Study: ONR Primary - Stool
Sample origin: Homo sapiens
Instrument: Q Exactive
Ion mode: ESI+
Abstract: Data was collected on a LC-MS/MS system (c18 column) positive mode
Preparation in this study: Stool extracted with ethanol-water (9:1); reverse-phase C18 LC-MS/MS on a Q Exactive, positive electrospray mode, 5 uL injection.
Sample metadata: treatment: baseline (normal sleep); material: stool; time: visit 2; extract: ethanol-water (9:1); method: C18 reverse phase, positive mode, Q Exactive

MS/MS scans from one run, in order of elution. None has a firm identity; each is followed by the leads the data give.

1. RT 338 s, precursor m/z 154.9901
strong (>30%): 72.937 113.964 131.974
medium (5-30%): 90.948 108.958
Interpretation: Likely inorganic or metal-containing ion. (p = 0.80)

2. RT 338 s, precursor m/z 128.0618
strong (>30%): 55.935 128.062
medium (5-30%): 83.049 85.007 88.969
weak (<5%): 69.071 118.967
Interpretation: Likely inorganic or metal-containing ion. (p = 0.80)

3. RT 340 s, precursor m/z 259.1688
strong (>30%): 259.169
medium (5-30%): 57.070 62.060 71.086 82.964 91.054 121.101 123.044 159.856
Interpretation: Tentative composition C17H23O2+. (p = 0.73).
Ranked candidates for C17H24O3 [M+H-H2O]+: Panaquinquecol 2, C=CC(O)C#CC#CC(O)C1OC1CCCCCCC: 16%; not listed: 84%
Peak formulas, by exact mass: 259.169: precursor; 123.044: C7H7O2+; 121.101: C9H13+; 91.054: C7H7+; 71.086: C5H11+; 57.070: C4H9+

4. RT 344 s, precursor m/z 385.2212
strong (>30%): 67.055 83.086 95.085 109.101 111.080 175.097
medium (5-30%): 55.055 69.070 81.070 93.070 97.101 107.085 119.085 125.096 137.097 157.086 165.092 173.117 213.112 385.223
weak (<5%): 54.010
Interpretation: Formula candidates: C20H33O7+ (score 0.84, explains 95%). If C20H33O7+: assigned ions: 213.112 C11H17O4+, 175.097 C8H15O4+, 173.117 C9H17O3+, 165.092 C10H13O2+, 157.086 C8H13O3+, 137.097 C9H13O+, 125.096 C8H13O+, 119.085 C9H11+, 111.080 C7H11O+, 109.101 C8H13+, 107.085 C8H11+, 97.101 C7H13+, 95.085 C7H11+, 93.070 C7H9+, 83.086 C6H11+, 81.070 C6H9+, 69.070 C5H9+, 67.055 C5H7+, 55.055 C4H7+. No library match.

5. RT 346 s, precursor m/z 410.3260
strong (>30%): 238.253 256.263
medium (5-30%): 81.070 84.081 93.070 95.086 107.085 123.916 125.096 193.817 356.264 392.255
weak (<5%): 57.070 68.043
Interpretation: Tentative composition C24H44NO4+. (p = 0.63).
Peak formulas, by exact mass: 256.263: C16H34NO+; 238.253: C16H32N+; 125.096: C8H13O+; 107.085: C8H11+; 95.086: C7H11+; 93.070: C7H9+; 81.070: C6H9+; 57.070: C4H9+

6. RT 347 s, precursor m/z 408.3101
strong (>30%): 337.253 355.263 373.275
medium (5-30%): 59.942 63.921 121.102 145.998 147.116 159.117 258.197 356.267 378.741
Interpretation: Likely 7alpha-hydroxy-3-oxo-5beta-cholan-24-oate, CC(CCC(=O)O)C1CCC2C3C(O)CC4CC(=O)CCC4(C)C3CCC12C or a close isomer (C24H38O4, [M+NH4]+). Likely class: Steroids and steroid derivatives. (p = 0.83).
Ranked candidates for C24H38O4 [M+NH4]+: 12alpha-hydroxy-3-oxo-5beta-cholan-24-oate, CC(CCC(=O)O)C1CCC2C3CCC4CC(=O)CCC4(C)C3CC(O)C12C: 28%; 7alpha-hydroxy-3-oxo-5beta-cholan-24-oate, CC(CCC(=O)O)C1CCC2C3C(O)CC4CC(=O)CCC4(C)C3CCC12C: 21%; CC(CCC(=O)O)C1CCC2C3CC(=O)C4CC(O)CCC4(C)C3CCC12C: 3%; not listed: 48%
Peak formulas, by exact mass: 373.275: C24H37O3+; 355.263: C24H35O2+; 337.253: C24H33O+; 159.117: C12H15+; 147.116: C11H15+; 121.102: C9H13+

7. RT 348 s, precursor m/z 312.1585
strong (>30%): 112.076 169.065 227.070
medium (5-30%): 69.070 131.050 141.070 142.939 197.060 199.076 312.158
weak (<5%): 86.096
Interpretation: Likely Piperettine, O=C(C=CC=CC=Cc1ccc2c(c1)OCO2)N1CCCCC1 (C19H21NO3, [M+H]+). Likely class: Benzodioxoles. (p = 0.71).
Ranked candidates for C19H21NO3 [M+H]+: Piperettine, O=C(C=CC=CC=Cc1ccc2c(c1)OCO2)N1CCCCC1: 71%; not listed: 29%
Peak formulas, by exact mass: 312.158: precursor; 227.070: C14H11O3+ (*C(=O)C=CC=CC=Cc1ccc2c(c1)OCO2); 199.076: C13H11O2+ (*C=CC=CC=Cc1ccc2c(c1)OCO2); 197.060: C13H9O2+; 169.065: C12H9O+; 141.070: C11H9+; 131.050: C9H7O+; 112.076: C6H10NO+ (*C(=O)N1CCCCC1); 86.096: C5H12N+ (*N1CCCCC1); 69.070: C5H9+

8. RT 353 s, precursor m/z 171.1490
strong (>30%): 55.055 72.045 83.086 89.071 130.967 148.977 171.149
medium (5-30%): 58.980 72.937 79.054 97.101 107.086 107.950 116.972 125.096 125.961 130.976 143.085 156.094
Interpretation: Tentatively 3-Cyclohexyl-1,1-dimethylurea, CN(C)C(=O)NC1CCCCC1 (C9H18N2O, [M+H]+). (p = 0.58).
Ranked candidates for C9H18N2O [M+H]+: 3-Cyclohexyl-1,1-dimethylurea, CN(C)C(=O)NC1CCCCC1: 58%; not listed: 42%
Peak formulas, by exact mass: 171.149: precursor; 125.096: C8H13O+; 107.086: C8H11+; 97.101: C7H13+; 89.071: C3H9N2O+; 83.086: C6H11+; 79.054: C6H7+; 72.045: C3H6NO+; 55.055: C4H7+

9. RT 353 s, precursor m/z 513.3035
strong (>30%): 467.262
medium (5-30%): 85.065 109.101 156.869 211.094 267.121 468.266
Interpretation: Mass differences fit C2H6O to 467.262. Low-mass fragments fit 109.101 C8H13+, 85.065 C5H9O+. Formula candidates: C25H46NaO9+ (score 0.18, explains 75%). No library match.

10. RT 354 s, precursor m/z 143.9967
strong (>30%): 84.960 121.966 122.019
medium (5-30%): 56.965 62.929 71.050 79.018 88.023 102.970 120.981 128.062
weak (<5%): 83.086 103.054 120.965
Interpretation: Likely inorganic or metal-containing ion. (p = 0.80)

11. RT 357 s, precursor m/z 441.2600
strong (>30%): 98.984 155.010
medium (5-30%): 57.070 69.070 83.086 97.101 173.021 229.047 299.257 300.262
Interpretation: Tentatively the lipid LPG O-14:1 (C20H41O8P, [M+H]+). (p = 0.64).
Peak formulas, by exact mass: 229.047: C6H14O7P+; 173.021: C3H10O6P+; 155.010: C3H8O5P+; 98.984: H4O4P+; 97.101: C7H13+; 83.086: C6H11+; 69.070: C5H9+; 57.070: C4H9+

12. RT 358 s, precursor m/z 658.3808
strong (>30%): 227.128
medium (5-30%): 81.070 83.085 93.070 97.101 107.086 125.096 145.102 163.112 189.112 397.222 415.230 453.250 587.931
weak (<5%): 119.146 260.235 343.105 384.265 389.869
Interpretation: Likely formula C33H52O12 ([M+NH4]+, ion C33H56NO12+). (p = 0.76).
Peak formulas, by exact mass: 397.222: C21H33O7+; 227.128: C12H19O4+; 189.112: C9H17O4+; 163.112: C11H15O+; 145.102: C11H13+; 125.096: C8H13O+; 107.086: C8H11+; 97.101: C7H13+; 93.070: C7H9+; 83.085: C6H11+; 81.070: C6H9+

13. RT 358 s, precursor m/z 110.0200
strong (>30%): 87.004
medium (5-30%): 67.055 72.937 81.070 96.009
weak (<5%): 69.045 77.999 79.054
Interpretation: No confident formula. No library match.

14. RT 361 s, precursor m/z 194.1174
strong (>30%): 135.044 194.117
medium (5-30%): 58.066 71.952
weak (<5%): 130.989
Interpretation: Likely formula C11H16NO2 ([M]+, ion C11H16NO2+). (p = 0.79).
Ranked candidates for C11H16NO2 [M]+: (4-carboxyphenyl)methyl-trimethylazanium, C[N+](C)(C)Cc1ccc(C(=O)O)cc1: 48%; (3-carboxyphenyl)methyl-trimethylazanium, C[N+](C)(C)Cc1cccc(C(=O)O)c1: 3%; not listed: 49%
Peak formulas, by exact mass: 194.117: precursor; 135.044: C8H7O2+; 58.066: C3H8N+

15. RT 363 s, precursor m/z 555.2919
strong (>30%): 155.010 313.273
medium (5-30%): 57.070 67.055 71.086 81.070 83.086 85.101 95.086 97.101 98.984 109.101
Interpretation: Probably LPI 16:0, C25H49O12P, as [M+H-H2O]+. (p = 0.82).
Peak formulas, by exact mass: 313.273: C19H37O3+; 155.010: C3H8O5P+; 109.101: C8H13+; 98.984: H4O4P+; 97.101: C7H13+; 95.086: C7H11+; 85.101: C6H13+; 83.086: C6H11+; 81.070: C6H9+; 71.086: C5H11+; 67.055: C5H7+; 57.070: C4H9+

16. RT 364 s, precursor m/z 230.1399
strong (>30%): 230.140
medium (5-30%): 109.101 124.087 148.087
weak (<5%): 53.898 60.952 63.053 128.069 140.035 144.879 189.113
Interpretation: Likely formula C12H15N5 ([M+H]+, ion C12H16N5+). A better scan would help confirm this. (p = 0.71).
Ranked candidates for C12H15N5 [M+H]+: Cc1cc(Nc2cc(C)nc(C)n2)nc(C)n1: 25%; Cc1cc(Nc2nc(C)cc(C)n2)nc(C)n1 (in silico): 3%; not listed: 72%
Peak formulas, by exact mass: 230.140: precursor; 189.113: C10H13N4+; 148.087: C8H10N3+; 124.087: C6H10N3+; 109.101: C8H13+

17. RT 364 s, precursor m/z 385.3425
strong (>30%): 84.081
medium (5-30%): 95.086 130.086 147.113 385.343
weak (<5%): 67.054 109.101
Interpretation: Likely formula C22H44N2O3 ([M+H]+, ion C22H45N2O3+). Likely class: Carboxylic acids and derivatives. (p = 0.95).
Ranked candidates for C22H44N2O3 [M+H]+: 2-amino-6-(hexadecanoylamino)hexanoic acid, CCCCCCCCCCCCCCCC(=O)NCCCCC(N)C(=O)O: 18%; Lys-C16:0, CCCCCCCCCCCCCCCC(=O)NC(CCCCN)C(=O)O: 12%; not listed: 70%
Peak formulas, by exact mass: 385.343: precursor; 147.113: C6H15N2O2+; 130.086: C6H12NO2+; 109.101: C8H13+; 95.086: C7H11+; 84.081: C5H10N+; 67.054: C5H7+

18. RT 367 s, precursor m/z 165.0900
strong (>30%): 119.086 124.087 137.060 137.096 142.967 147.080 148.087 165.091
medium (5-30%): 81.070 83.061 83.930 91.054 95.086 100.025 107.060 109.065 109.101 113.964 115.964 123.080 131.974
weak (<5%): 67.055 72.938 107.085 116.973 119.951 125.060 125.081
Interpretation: Likely formula C10H12O2 ([M+H]+, ion C10H13O2+). (p = 0.81).
Ranked candidates for C10H12O2 [M+H]+: Thymoquinone, CC1=CC(=O)C(C(C)C)=CC1=O: 26%; 3-methyl-6-propan-2-ylcyclohexa-3,5-diene-1,2-dione, CC1=CC=C(C(C)C)C(=O)C1=O: 9%; 2-methyl-6-propan-2-ylcyclohexa-2,5-diene-1,4-dione, CC1=CC(=O)C=C(C(C)C)C1=O: 7%; 2-ethylidene-4-propan-2-ylcyclopent-4-ene-1,3-dione, CC=C1C(=O)C=C(C(C)C)C1=O: 5%; 2,6-dimethyl-2,3-dihydro-1-benzofuran-4-ol, Cc1cc(O)c2c(c1)OC(C)C2: 4%; not listed: 49%
Peak formulas, by exact mass: 165.091: precursor; 147.080: C10H11O+; 137.096: C9H13O+; 137.060: C8H9O2+; 125.060: C7H9O2+; 123.080: C8H11O+; 119.086: C9H11+; 109.101: C8H13+; 107.085: C8H11+; 95.086: C7H11+; 91.054: C7H7+; 81.070: C6H9+; 67.055: C5H7+

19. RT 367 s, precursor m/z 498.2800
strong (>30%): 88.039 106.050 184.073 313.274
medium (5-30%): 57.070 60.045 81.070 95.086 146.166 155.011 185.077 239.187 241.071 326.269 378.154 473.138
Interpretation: Tentatively the lipid LPS 16:0 (C22H44NO9P, [M+H]+). (p = 0.53).
Peak formulas, by exact mass: 326.269: C19H36NO3+; 313.274: C19H37O3+; 241.071: C11H13O6+; 184.073: C5H15NO4P+; 155.011: C3H8O5P+; 106.050: C3H8NO3+; 95.086: C7H11+; 88.039: C3H6NO2+; 81.070: C6H9+; 60.045: C2H6NO+; 57.070: C4H9+
